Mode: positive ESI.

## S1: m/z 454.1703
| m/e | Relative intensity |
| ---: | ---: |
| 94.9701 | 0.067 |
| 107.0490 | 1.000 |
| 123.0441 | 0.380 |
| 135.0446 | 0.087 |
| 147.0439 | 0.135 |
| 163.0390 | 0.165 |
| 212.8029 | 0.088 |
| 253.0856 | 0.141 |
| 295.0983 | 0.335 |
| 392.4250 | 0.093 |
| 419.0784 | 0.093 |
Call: C21H28NO10+; most likely C21H24O10 as [M+NH4]+. No structure assigned. It comes off at 6.0 min.
Chance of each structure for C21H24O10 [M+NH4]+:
- Coatlin A, O=C(c1ccc(O)c(C2OC(CO)C(O)C(O)C2O)c1O)C(O)Cc1ccc(O)cc1: 0.24
- other: 0.76
Assigned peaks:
- 107.0490: C7H7O+
- 123.0441: C7H7O2+
- 135.0446: C8H7O2+
- 147.0439: C9H7O2+
- 163.0390: C9H7O3+

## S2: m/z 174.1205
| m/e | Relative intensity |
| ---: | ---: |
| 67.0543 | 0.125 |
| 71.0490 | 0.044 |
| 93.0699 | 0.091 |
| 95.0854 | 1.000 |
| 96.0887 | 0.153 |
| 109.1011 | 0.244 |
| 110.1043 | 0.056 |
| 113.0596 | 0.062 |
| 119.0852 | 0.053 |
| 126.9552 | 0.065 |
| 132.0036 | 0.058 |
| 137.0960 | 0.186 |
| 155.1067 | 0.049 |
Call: C9H17O3+; most likely C9H16O3 as [M+H]+. No structure assigned. The selected precursor is its M+1 isotope peak. It comes off at 6.0 min.

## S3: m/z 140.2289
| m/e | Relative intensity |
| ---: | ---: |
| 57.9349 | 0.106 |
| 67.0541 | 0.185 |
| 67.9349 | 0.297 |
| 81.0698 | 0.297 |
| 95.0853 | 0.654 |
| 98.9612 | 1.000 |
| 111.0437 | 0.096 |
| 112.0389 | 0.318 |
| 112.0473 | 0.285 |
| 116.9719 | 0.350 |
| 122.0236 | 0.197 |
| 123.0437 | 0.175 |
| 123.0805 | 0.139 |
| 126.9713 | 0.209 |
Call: Unknown. It comes off at 6.0 min.

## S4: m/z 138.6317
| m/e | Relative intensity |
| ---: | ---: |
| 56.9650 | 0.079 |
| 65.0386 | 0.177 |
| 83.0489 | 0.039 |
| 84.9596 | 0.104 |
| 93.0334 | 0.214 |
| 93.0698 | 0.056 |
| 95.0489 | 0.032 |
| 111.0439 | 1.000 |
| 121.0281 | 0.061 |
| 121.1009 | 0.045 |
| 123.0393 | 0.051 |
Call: Unknown. It comes off at 6.0 min.

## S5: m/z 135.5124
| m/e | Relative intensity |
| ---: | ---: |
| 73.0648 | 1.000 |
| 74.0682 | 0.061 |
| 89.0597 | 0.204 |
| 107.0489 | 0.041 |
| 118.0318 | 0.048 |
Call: No annotation. It comes off at 6.0 min.

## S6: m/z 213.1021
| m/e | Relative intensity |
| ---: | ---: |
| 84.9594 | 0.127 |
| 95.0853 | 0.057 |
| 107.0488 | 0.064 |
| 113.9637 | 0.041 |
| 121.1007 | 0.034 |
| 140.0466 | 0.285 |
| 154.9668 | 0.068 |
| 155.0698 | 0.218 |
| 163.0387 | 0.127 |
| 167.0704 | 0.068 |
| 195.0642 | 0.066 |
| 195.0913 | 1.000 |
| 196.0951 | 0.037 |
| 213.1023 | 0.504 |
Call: C13H13N2O+; most likely C13H12N2O as [M+H]+. No structure assigned. It comes off at 6.1 min.
Assigned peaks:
- 107.0488: C7H7O+ (loss of C6H6N2)
- 195.0913: C13H11N2+ (loss of H2O)
- 213.1023: C13H13N2O+ (precursor)

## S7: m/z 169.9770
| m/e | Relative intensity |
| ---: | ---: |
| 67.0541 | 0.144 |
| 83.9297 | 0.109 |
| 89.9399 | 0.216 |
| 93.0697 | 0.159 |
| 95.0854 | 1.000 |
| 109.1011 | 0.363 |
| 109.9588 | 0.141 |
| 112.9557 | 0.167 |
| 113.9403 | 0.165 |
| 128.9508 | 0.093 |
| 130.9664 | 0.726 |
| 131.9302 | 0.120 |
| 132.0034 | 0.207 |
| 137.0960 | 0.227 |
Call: Likely iron adduct ion: FeC4H6N2O2+. It comes off at 6.1 min.

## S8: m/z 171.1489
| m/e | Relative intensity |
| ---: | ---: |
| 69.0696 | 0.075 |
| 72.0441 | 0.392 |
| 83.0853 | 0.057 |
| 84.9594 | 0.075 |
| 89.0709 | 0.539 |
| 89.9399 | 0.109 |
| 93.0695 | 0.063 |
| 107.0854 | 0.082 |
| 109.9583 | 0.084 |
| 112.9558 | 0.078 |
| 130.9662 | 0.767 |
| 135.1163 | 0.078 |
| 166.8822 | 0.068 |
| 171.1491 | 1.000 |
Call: Composition C9H19N2O+; not identified further. It comes off at 6.1 min.

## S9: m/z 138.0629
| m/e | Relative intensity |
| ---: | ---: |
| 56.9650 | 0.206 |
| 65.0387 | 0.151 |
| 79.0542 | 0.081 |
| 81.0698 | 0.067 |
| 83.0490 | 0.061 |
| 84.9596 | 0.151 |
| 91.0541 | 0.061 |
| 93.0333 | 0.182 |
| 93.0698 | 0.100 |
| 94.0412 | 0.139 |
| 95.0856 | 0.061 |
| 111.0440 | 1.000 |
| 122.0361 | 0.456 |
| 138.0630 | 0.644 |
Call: Ion formula probably C8H9O2+. The selected precursor is its M+1 isotope peak. It comes off at 6.1 min.

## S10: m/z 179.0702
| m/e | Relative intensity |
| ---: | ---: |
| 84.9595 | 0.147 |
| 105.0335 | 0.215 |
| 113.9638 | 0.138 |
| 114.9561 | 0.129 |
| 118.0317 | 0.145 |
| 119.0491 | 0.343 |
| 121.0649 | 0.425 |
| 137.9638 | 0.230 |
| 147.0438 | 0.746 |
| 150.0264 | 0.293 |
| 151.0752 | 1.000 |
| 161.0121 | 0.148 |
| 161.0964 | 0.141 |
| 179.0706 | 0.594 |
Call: C10H11O3+; most likely C10H10O3 as [M+H]+. No structure assigned. It comes off at 6.1 min.
Assigned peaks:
- 105.0335: C7H5O+ (loss of C3H6O2)
- 119.0491: C8H7O+ (loss of C2H4O2)
- 121.0649: C8H9O+ (loss of C2H2O2)
- 147.0438: C9H7O2+ (loss of CH4O)
- 151.0752: C9H11O2+ (loss of CO)
- 179.0706: C10H11O3+ (precursor)

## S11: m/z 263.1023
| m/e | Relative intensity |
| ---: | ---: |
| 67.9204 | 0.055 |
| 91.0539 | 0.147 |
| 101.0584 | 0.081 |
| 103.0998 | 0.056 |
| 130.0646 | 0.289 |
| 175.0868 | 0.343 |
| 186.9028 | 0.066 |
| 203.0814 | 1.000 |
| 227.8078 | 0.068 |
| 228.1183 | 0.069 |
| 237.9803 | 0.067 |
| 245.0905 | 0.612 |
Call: Tentatively O=C(O)CC1NC(=O)C(Cc2ccccc2)NC1=O or a related isomer (C13H14N2O4, [M+H]+). It comes off at 6.1 min.
Chance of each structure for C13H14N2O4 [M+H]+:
- O=C(O)CC1NC(=O)C(Cc2ccccc2)NC1=O: 0.63
- other: 0.37
Assigned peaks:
- 91.0539: C7H7+ (loss of C6H8N2O4)
- 130.0646: C9H8N+ (loss of C4H7NO4)
- 175.0868: C10H11N2O+ (loss of C3H4O3)
- 203.0814: C11H11N2O2+ (loss of C2H4O2)
- 245.0905: C13H13N2O3+ (loss of H2O)

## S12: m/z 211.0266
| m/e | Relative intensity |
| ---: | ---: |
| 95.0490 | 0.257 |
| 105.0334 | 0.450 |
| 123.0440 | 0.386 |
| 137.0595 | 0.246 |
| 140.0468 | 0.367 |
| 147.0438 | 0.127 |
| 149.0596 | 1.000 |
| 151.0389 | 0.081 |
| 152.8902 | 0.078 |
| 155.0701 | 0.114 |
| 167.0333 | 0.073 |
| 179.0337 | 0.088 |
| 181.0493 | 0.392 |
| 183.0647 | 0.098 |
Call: Low-mass fragments fit 123.0440 C7H7O2+, 95.0490 C6H7O+. It comes off at 6.2 min.

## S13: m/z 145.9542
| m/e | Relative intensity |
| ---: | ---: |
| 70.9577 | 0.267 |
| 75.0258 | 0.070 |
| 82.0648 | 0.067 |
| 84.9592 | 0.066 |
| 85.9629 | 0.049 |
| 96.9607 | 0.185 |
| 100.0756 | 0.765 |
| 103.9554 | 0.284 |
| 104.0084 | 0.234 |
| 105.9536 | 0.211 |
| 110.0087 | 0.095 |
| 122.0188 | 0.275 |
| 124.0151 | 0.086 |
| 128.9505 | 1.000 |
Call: Likely inorganic or metal-containing ion. It comes off at 6.2 min.

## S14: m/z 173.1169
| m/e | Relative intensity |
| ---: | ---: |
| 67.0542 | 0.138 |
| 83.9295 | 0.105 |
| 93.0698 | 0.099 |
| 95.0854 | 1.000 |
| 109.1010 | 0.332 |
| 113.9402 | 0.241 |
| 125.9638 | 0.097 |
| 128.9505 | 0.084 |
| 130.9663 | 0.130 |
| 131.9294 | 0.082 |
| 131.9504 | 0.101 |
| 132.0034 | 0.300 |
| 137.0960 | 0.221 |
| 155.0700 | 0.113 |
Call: C9H17O3+; most likely C9H16O3 as [M+H]+. No structure assigned. This scan alone may not settle the call. It comes off at 6.2 min.
Assigned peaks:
- 67.0542: C5H7+ (loss of C4H10O3)
- 93.0698: C7H9+ (loss of C2H8O3)
- 95.0854: C7H11+ (loss of C2H6O3)
- 109.1010: C8H13+ (loss of CH2O2 + H2O)
- 137.0960: C9H13O+ (loss of 2 H2O)

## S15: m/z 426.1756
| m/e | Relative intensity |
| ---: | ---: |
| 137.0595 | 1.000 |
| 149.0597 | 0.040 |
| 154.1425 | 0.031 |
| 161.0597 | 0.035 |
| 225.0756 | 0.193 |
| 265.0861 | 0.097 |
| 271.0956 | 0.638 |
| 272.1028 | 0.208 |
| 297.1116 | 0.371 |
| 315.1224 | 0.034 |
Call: Ion formula probably C20H28NO9+. It comes off at 6.2 min.
Assigned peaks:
- 137.0595: C8H9O2+
- 225.0756: C11H13O5+
- 265.0861: C17H13O3+ (loss of C3H15NO6)
- 272.1028: C16H16O4+•
- 297.1116: C18H17O4+ (loss of C2H11NO5)

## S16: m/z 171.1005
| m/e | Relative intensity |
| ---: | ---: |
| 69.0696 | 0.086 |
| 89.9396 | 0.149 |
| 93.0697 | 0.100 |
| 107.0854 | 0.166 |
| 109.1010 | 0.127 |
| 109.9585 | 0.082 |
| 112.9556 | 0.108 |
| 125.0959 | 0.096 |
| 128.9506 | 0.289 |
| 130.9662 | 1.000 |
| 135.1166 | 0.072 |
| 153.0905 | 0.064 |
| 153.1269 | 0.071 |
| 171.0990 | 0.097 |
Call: Neutral losses: CH2O2 + H2O to 107.0854. Low-mass fragments fit 125.0959 C8H13O+, 109.1010 C8H13+, 107.0854 C8H11+, 93.0697 C7H9+, 69.0696 C5H9+. It comes off at 6.2 min.

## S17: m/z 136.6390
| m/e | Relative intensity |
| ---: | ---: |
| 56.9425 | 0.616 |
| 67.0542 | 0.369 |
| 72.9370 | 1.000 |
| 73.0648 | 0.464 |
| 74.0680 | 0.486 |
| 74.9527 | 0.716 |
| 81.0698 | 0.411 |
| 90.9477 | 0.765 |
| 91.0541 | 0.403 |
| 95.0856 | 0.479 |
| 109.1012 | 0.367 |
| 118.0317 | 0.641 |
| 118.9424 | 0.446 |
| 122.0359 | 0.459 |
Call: No confident match or formula. It comes off at 6.3 min.

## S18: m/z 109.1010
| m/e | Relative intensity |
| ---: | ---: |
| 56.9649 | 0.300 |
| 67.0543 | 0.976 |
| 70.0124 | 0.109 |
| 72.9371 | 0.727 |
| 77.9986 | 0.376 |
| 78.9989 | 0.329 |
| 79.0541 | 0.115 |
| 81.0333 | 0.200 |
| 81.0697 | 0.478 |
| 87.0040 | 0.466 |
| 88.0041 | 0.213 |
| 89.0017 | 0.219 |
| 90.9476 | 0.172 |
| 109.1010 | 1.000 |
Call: Ion formula probably C8H13+. It comes off at 6.4 min.

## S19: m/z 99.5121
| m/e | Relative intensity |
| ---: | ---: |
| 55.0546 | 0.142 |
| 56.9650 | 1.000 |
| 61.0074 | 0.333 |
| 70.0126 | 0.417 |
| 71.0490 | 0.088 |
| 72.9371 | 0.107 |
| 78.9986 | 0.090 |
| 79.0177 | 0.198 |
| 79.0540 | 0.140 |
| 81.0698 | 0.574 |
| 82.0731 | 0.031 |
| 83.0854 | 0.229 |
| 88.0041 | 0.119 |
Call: Not annotated. It comes off at 6.5 min.

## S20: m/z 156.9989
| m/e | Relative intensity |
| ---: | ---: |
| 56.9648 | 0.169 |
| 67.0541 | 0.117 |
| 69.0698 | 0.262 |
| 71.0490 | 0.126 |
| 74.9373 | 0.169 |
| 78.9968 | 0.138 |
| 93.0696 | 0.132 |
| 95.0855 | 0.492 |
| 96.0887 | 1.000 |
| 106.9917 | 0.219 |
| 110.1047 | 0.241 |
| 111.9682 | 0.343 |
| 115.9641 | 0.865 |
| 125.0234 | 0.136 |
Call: No annotation. It comes off at 6.5 min.

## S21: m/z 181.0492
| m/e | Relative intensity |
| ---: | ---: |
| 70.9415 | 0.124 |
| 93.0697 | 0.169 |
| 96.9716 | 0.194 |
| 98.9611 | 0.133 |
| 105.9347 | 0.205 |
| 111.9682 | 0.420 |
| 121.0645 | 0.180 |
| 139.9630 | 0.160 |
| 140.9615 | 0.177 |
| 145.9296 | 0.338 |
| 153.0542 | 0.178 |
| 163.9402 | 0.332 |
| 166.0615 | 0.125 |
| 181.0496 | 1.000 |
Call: Composition C9H9O4+; not identified further. This scan alone may not settle the call. Some main peaks are unassigned, so the spectrum may be mixed. It comes off at 6.5 min.

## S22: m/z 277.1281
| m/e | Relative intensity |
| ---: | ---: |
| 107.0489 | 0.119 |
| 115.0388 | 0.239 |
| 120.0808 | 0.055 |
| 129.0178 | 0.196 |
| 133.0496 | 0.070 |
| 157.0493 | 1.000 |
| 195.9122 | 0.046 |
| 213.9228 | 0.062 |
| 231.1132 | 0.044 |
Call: [M+H]+ of C12H20O7, probably Triethyl citrate, CCOC(=O)CC(O)(CC(=O)OCC)C(=O)OCC. It comes off at 6.7 min.
Chance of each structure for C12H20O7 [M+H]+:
- Triethyl citrate, CCOC(=O)CC(O)(CC(=O)OCC)C(=O)OCC: 0.75
- other: 0.25
Assigned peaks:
- 107.0489: C7H7O+ (loss of C5H14O6)
- 115.0388: C5H7O3+ (loss of C7H14O4)
- 129.0178: C5H5O4+ (loss of C7H16O3)
- 133.0496: C5H9O4+ (loss of C7H12O3)
- 157.0493: C7H9O4+ (loss of C5H12O3)

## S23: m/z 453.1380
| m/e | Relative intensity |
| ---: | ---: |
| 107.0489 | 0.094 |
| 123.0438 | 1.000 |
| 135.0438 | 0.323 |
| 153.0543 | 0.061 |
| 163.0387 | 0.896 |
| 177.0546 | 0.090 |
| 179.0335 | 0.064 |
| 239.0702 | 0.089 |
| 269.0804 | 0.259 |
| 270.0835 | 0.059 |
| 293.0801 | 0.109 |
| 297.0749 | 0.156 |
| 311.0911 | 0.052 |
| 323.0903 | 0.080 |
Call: Tentatively O=C(c1ccc(O)c(C2OC(CO)C(O)C(O)C2O)c1O)C(O)Cc1ccc(O)c(O)c1 or a related isomer (C21H24O11, [M+H]+). It comes off at 6.7 min.
Chance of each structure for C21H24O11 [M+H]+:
- O=C(c1ccc(O)c(C2OC(CO)C(O)C(O)C2O)c1O)C(O)Cc1ccc(O)c(O)c1: 0.25
- other: 0.75
Assigned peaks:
- 107.0489: C7H7O+
- 123.0438: C7H7O2+
- 135.0438: C8H7O2+
- 153.0543: C8H9O3+
- 163.0387: C9H7O3+
- 177.0546: C10H9O3+
- 179.0335: C9H7O4+
- 239.0702: C15H11O3+
- 269.0804: C16H13O4+ (loss of C5H12O7)
- 293.0801: C18H13O4+ (loss of C3H12O7)
- 311.0911: C18H15O5+ (loss of C3H10O6)
- 323.0903: C19H15O5+ (loss of C2H10O6)

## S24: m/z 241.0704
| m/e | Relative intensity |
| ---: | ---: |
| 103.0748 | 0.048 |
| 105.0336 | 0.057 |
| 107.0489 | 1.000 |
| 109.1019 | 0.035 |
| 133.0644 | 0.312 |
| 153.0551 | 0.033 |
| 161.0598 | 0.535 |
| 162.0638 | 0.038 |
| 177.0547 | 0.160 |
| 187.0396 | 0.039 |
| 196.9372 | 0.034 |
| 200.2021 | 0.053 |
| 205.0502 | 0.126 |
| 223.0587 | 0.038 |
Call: [M+H]+ of C11H12O6; best candidate, uncertain: Eucomic acid, O=C(O)CC(O)(Cc1ccc(O)cc1)C(=O)O. Likely class: Phenylpropanoic acids. It comes off at 6.8 min.
Chance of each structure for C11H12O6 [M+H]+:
- Eucomic acid, O=C(O)CC(O)(Cc1ccc(O)cc1)C(=O)O: 0.60
- 2-hydroxy-2-[2-(4-hydroxyphenyl)ethyl]propanedioic acid, O=C(O)C(O)(CCc1ccc(O)cc1)C(=O)O: 0.04
- O=C(O)C(Cc1ccc(O)c(CO)c1)C(=O)O: 0.03
- other: 0.33
Assigned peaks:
- 105.0336: C7H5O+ (loss of C4H8O5)
- 107.0489: C7H7O+ (loss of C4H6O5)
- 133.0644: C9H9O+ (loss of C2H4O5)
- 161.0598: C10H9O2+ (loss of CH4O4)
- 177.0547: C10H9O3+ (loss of CH2O2 + H2O)
- 205.0502: C11H9O4+ (loss of 2 H2O)

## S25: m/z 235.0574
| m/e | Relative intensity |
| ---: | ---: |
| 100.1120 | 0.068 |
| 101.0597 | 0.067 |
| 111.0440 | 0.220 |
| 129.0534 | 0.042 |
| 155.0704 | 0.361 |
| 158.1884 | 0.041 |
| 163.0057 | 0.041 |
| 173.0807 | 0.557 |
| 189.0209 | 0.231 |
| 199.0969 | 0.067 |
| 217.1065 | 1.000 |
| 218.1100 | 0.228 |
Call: Composition C10H12NaO5+; not identified further. This ion alone may not settle the call. Some main peaks are unassigned, so the spectrum may be mixed. It comes off at 6.8 min.

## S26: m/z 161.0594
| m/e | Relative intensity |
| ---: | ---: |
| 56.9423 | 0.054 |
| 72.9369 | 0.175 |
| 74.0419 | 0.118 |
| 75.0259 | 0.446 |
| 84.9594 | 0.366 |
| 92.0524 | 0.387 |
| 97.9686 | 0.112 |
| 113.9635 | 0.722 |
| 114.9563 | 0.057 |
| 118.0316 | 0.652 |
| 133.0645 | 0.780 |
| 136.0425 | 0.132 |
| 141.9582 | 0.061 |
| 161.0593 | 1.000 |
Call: Ion formula probably C10H9O2+. Some main peaks are unassigned, so the spectrum may be mixed. It comes off at 6.9 min.

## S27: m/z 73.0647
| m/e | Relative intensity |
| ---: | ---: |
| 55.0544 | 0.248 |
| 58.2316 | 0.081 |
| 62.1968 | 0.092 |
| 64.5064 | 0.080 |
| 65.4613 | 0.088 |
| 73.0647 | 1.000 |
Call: Composition C4H9O+; not identified further. Possibly formed in the source. It comes off at 7.0 min.

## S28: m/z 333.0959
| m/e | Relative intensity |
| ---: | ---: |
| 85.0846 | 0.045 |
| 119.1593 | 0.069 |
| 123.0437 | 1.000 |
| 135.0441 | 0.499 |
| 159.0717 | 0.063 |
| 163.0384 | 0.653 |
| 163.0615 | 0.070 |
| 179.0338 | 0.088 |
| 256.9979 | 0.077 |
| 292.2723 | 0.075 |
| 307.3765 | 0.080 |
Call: C17H17O7+; most likely C17H16O7 as [M+H]+. No structure assigned. It comes off at 7.0 min.
Assigned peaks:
- 123.0437: C7H7O2+
- 135.0441: C8H7O2+ (loss of C9H10O5)
- 163.0384: C9H7O3+ (loss of C8H10O4)
- 179.0338: C9H7O4+ (loss of C8H10O3)

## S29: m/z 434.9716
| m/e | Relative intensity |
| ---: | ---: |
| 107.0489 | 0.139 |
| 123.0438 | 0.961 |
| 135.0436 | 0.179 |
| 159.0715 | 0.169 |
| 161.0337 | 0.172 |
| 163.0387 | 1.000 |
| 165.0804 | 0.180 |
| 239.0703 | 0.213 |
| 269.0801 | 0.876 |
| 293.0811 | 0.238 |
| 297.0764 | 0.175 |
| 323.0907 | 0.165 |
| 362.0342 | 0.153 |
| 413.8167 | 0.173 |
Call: Low-mass fragments fit 123.0438 C7H7O2+, 107.0489 C7H7O+. It comes off at 7.0 min.

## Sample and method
The study covers: Aspergillaceae sp., Meruliaceae sp.
MS platform: Q Exactive Plus
Preparation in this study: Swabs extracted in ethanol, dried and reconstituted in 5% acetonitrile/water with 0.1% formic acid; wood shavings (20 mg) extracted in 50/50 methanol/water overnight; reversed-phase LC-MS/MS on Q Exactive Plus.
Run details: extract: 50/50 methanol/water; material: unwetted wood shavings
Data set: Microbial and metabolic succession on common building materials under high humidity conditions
Keywords: metabolomics, built environment, wood
